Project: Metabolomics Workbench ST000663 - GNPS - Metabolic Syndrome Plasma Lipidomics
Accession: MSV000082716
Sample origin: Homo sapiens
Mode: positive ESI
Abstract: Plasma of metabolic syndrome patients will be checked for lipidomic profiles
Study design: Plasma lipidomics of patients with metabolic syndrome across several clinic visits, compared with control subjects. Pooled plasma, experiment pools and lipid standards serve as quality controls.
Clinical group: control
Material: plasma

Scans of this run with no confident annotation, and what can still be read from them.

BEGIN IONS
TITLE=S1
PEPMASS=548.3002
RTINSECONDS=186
548.2994 4 precursor
531.2742 100 C33H39O6+ (loss of NH3)
411.1794 7 C24H27O6+
397.1976 12
307.1175 6 C16H19O6+
263.1273 11 C15H19O4+
133.0639 8 C9H9O+
119.0854 37 C9H11+
END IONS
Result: C33H42NO6+; most likely C33H38O6 as [M+NH4]+. No structure assigned.

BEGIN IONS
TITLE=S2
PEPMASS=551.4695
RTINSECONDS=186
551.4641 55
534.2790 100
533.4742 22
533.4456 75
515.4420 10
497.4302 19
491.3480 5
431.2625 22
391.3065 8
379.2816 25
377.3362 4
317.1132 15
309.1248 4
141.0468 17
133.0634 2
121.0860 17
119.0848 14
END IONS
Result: Fragments with one fitting formula: 121.0860 C5H13O3+, 119.0848 C9H11+.

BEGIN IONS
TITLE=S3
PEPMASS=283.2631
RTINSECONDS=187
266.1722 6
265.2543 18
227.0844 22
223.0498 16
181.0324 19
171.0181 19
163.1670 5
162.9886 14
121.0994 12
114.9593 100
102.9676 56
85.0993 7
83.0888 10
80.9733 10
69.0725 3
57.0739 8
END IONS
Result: Best ion formula, uncertain: C18H35O2+. A better scan would help confirm this. Some main peaks are unassigned, so the spectrum may be mixed.

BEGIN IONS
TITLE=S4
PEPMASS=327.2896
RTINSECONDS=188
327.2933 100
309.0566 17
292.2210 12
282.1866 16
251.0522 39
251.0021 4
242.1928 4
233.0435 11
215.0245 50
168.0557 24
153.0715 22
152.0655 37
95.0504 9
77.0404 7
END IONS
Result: Best ion formula, uncertain: C20H39O3+. A better scan would help confirm this.

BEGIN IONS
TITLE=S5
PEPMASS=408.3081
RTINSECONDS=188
408.3109 4 precursor
391.3100 6
391.2849 35 C24H39O4+ (loss of NH3)
279.1579 10 C16H23O4+
261.1455 4
221.1757 4 C11H25O4+
167.0340 17 C8H7O4+
149.0239 100 C8H5O3+
121.0302 2
113.1344 4
END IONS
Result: C24H42NO4+; most likely C24H38O4 as [M+NH4]+. No structure assigned.
Candidates for C24H38O4 [M+NH4]+, with the chance of each: Bis(2-ethylhexyl) terephthalate, CCCCC(CC)COC(=O)c1ccc(C(=O)OCC(CC)CCCC)cc1: 30% | bis(2-ethylhexyl) benzene-1,3-dicarboxylate, CCCCC(CC)COC(=O)c1cccc(C(=O)OCC(CC)CCCC)c1: 9% | dioctyl benzene-1,4-dicarboxylate, CCCCCCCCOC(=O)c1ccc(C(=O)OCCCCCCCC)cc1: 6% | bis(6-methylheptyl) benzene-1,3-dicarboxylate, CC(C)CCCCCOC(=O)c1cccc(C(=O)OCCCCCC(C)C)c1: 4% | dioctyl benzene-1,3-dicarboxylate, CCCCCCCCOC(=O)c1cccc(C(=O)OCCCCCCCC)c1: 4% | none of these: 47%

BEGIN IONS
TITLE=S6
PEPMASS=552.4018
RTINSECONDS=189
552.4034 100 precursor
535.3564 3
535.3345 7
534.3961 6
474.1295 4
297.2815 5
184.0736 68 C5H15NO4P+
141.0534 5
119.0866 18
END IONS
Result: C28H59NO7P+; most likely C28H58NO7P as [M+H]+. No structure assigned.
Candidates for C28H58NO7P [M+H]+, with the chance of each: CC(C)CCCCCCCCCCCCCC(C)CC(=O)OCC(O)COP(=O)([O-])OCC[N+](C)(C)C: 12% | CCCCCCCCCCCCCCCCOC(C)(C)C(COP(=O)([O-])OCC[N+](C)(C)C)OC(C)=O: 4% | none of these: 84%

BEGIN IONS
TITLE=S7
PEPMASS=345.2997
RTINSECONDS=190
345.3002 36 precursor
329.0757 3
328.0829 26
327.2890 100 C20H39O3+ (loss of H2O)
327.2248 4
303.1060 2
271.2623 9 C17H35O2+ (loss of C3H6O2)
253.2513 44 C17H33O+ (loss of C3H8O3)
235.2424 3
229.0901 3
193.1944 3
137.1354 3
123.1159 3
109.1012 3
97.1009 3
95.0854 4 C7H11+
85.1026 4
83.0864 3
81.0724 3
71.0871 7
67.0555 3
57.0718 6
55.0563 2
END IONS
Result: A weak lead: MG 17:0, C20H40O4, [M+H]+.

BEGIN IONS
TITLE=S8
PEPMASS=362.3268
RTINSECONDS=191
362.3280 7 precursor
345.3010 51 C20H41O4+ (loss of NH3)
327.2900 100 C20H39O3+ (loss of H2O + NH3)
271.2641 5 C17H35O2+ (loss of C3H9NO2)
253.2530 27 C17H33O+
123.1164 2
109.1013 2
95.0866 4
85.1023 2
81.0712 2
71.0877 5
57.0725 5
END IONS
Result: Likely the lipid MG 17:0 (C20H40O4, [M+NH4]+).

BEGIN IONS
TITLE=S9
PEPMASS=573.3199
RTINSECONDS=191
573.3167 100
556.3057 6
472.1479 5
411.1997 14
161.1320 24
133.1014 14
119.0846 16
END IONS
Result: Fragments with one fitting formula: 161.1320 C12H17+, 133.1014 C10H13+.

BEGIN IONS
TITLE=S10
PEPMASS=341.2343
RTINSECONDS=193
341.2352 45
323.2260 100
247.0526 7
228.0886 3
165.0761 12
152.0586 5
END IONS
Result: Reads as calcium adduct ion (CaC18H37O3+).

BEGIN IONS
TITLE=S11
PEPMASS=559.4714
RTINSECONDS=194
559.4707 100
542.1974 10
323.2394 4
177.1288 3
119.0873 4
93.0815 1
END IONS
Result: Best ion formula, uncertain: C36H63O4+. A better scan would help confirm this.

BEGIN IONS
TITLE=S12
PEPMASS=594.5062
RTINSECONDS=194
594.4993 5
577.4816 49 C36H65O5+ (loss of NH3)
559.5167 4
559.4725 100 C36H63O4+ (loss of H2O + NH3)
541.4578 11 C36H61O3+ (loss of 2 H2O + NH3)
523.4598 11
513.4707 2
477.3974 8
461.3725 5
459.3883 3
433.3367 8
429.3293 3
427.3718 3
419.3868 11 C28H51O2+
405.3765 9
403.3542 3
293.2384 2
287.2033 2
279.2253 6
265.2166 3
250.1791 2
109.0996 3
END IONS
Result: C36H68NO5+; most likely C36H64O5 as [M+NH4]+. No structure assigned.

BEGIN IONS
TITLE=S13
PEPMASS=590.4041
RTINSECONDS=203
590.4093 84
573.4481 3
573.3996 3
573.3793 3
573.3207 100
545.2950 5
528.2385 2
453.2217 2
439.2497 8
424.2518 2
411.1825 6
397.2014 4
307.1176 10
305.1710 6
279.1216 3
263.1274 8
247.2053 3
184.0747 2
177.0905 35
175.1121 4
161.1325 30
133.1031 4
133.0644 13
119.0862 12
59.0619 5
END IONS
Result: Fragments with one fitting formula: 161.1325 C12H17+, 119.0862 C9H11+.

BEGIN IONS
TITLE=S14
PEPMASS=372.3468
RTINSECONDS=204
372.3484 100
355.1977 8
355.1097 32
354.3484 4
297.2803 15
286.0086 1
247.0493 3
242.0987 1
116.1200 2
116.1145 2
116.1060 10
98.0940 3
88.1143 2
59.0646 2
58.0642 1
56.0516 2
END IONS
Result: Best ion formula, uncertain: C22H46NO3+. A better scan would help confirm this.

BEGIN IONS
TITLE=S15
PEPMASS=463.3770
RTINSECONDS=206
463.3784 53 precursor
446.2779 23
446.1223 7
445.3663 61 C29H49O3+ (loss of H2O)
430.0872 6
427.3626 11
417.3732 13 C28H49O2+ (loss of CH2O2)
403.3511 8
399.3633 9 C28H47O+ (loss of CH2O2 + H2O)
342.0138 4
238.1673 100
237.1631 68 C18H21+
223.1419 6
222.1386 4
210.1186 5
209.1198 18
208.1142 9
207.1024 9 C12H15O3+
196.1201 4
195.1147 7
194.1019 3
193.0888 5
181.0994 3
177.0911 13 C11H13O2+
145.1007 5 C11H13+
139.0765 4
135.0799 5 C9H11O+
131.0849 9 C10H11+
END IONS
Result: Best ion formula, uncertain: C29H51O4+.
Candidates for C29H50O4 [M+H]+, with the chance of each: Alpha-Tocospiro A, CC(=O)C1(O)C(C)=C(C)C(=O)C12CCC(C)(CCCC(C)CCCC(C)CCCC(C)C)O2: 21% | CC(=O)C12OC(C)(CCCC(C)CCCC(C)CCCC(C)C)CCC1(O)C(=O)C(C)=C2C: 11% | CC1=C(CCC(C)(O)CCCC(C)CCCC(C)CCCC(C)C)C(=O)C2(C)OC2(C)C1=O: 6% | CC1=C(C)C(=O)C2(CCC(C)(O)CCCC(C)CCCC(C)CCCC(C)C)OC2(C)C1=O: 4% | none of these: 58%
